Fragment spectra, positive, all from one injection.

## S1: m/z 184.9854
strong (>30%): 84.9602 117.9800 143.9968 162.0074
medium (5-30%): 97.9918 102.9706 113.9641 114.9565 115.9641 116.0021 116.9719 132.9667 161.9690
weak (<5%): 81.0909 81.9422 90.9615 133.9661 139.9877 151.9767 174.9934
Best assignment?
Reads as inorganic or metal-containing ion. Eluted at 3.8 min.

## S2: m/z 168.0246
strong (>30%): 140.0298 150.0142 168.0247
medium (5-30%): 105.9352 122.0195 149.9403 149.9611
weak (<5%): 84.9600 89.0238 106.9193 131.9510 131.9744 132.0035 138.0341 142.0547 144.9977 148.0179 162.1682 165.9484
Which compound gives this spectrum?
Tentative composition C4H11NO2PS+. Eluted at 3.8 min.

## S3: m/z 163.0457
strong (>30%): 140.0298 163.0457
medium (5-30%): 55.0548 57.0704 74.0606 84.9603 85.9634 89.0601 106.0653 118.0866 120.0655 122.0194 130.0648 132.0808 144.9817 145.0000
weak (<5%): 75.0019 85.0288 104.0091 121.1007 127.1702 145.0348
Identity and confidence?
No confident formula. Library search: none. Eluted at 3.8 min.

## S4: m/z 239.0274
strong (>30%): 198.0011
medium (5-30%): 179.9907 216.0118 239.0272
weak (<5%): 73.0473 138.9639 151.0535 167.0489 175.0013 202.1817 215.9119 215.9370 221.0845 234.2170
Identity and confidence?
Tentative composition C7H8N2NaO6+. This ion alone may not settle the call. Eluted at 3.9 min.
Fragment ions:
  m/z 179.9907 C5H3NNaO5+ (C2H5NO lost)
  m/z 198.0011 C5H5NNaO6+ (C2H3N lost)
  m/z 239.0272 precursor

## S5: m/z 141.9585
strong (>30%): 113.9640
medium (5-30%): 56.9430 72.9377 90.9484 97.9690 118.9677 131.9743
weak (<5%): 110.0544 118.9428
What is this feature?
Reads as inorganic or metal-containing ion. Eluted at 3.9 min.

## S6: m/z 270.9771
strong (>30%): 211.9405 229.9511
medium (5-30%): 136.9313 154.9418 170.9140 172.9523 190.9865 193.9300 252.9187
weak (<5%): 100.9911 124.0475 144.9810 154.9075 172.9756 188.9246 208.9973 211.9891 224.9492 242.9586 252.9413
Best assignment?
Reads as inorganic or metal-containing ion. Eluted at 3.9 min.

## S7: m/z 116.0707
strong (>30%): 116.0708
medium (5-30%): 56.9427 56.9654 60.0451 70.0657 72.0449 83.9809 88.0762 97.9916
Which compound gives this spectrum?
Ion formula C5H10NO2+; adduct and structure open. This scan alone may not settle the call. Eluted at 3.9 min.
Fragment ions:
  m/z 60.0451 C2H6NO+ (C3H4O lost)
  m/z 70.0657 C4H8N+ (CH2O2 lost)
  m/z 72.0449 C3H6NO+ (C2H4O lost)
  m/z 88.0762 C4H10NO+ (CO lost)
  m/z 116.0708 precursor
Candidates, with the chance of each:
  N,N-Bis(2-hydroxyethyl)formamide, O=CN(CCO)CCO as [M+H-H2O]+, p=0.16
  Proline, O=C(O)C1CCCN1 as [M+H]+, p=0.03
  other, p=0.81

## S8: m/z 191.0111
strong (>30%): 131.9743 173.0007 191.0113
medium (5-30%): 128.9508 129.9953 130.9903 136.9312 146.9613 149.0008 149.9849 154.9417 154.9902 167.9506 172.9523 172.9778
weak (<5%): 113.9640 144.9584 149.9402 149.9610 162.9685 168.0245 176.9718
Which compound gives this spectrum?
Reads as inorganic or metal-containing ion. Eluted at 3.9 min.

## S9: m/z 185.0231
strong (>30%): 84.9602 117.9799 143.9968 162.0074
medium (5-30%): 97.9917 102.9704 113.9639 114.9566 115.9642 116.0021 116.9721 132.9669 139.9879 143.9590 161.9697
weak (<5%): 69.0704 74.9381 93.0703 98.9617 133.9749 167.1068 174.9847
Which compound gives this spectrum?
Reads as inorganic or metal-containing ion. Eluted at 3.9 min.

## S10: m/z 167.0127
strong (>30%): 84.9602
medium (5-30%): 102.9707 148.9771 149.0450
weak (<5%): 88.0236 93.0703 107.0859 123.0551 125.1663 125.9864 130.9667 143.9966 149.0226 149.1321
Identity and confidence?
Reads as inorganic or metal-containing ion. This scan alone may not settle the call. Eluted at 3.9 min.

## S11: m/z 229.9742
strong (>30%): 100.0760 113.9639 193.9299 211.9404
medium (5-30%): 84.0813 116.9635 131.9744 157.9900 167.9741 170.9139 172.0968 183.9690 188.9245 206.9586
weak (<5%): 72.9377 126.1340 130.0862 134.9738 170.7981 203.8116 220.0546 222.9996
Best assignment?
Reads as inorganic or metal-containing ion. Eluted at 3.9 min.

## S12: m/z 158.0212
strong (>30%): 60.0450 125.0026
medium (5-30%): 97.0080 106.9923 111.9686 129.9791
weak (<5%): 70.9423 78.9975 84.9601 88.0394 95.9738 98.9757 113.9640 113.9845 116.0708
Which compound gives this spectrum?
Tentative composition C2H9NO5P+. This ion alone may not settle the call. Eluted at 3.9 min.

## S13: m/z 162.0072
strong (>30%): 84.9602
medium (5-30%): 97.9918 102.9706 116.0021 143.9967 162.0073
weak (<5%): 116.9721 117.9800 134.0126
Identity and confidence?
Reads as inorganic or metal-containing ion. Eluted at 3.9 min.

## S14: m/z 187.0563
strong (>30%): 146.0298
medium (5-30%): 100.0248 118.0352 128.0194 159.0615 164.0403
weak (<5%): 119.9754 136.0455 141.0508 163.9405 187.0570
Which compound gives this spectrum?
Reads as magnesium adduct ion (MgC5H11N2O4+). Eluted at 3.9 min.

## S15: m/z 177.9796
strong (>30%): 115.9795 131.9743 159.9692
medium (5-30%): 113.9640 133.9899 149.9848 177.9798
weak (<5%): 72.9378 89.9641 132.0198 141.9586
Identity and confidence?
Reads as inorganic or metal-containing ion. Eluted at 3.9 min.

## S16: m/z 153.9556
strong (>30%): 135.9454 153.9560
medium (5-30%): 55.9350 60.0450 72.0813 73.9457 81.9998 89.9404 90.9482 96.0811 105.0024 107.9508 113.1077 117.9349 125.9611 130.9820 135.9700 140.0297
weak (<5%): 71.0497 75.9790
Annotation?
Reads as inorganic or metal-containing ion. Eluted at 3.9 min.

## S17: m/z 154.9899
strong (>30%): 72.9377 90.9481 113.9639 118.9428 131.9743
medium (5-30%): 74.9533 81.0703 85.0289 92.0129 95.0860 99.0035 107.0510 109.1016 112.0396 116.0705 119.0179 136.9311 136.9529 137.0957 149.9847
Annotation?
Reads as inorganic or metal-containing ion. Eluted at 3.9 min.

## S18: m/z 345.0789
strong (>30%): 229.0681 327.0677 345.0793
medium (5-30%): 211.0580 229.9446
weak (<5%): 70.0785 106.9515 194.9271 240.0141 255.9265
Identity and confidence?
Tentative composition C12H18NaO10+. This ion alone may not settle the call. Eluted at 3.9 min.

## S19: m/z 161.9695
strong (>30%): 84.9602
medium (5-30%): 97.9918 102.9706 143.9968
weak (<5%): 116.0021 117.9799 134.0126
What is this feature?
Reads as inorganic or metal-containing ion. Eluted at 3.9 min.

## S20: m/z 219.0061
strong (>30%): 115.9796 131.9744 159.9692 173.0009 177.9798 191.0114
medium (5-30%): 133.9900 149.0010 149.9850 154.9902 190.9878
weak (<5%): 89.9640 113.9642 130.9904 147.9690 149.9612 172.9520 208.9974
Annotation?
Reads as inorganic or metal-containing ion. Eluted at 4.0 min.

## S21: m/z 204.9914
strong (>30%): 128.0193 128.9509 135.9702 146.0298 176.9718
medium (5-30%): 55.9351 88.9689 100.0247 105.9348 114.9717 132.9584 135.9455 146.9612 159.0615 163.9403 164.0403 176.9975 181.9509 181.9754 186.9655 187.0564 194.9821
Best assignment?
Reads as inorganic or metal-containing ion. Eluted at 4.0 min.

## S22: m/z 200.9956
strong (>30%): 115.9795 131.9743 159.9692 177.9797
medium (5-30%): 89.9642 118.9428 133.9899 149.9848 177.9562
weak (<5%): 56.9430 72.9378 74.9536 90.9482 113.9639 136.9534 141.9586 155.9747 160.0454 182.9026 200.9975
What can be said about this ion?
Reads as inorganic or metal-containing ion. Eluted at 4.0 min.

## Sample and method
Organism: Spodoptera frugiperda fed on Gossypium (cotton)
Mass spectrometer: Q Exactive
Preparation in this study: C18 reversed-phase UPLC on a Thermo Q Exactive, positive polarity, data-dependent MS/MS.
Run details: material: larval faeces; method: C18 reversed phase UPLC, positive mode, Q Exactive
Dataset: Massive Cotton pos gutcontent faeces
Accession: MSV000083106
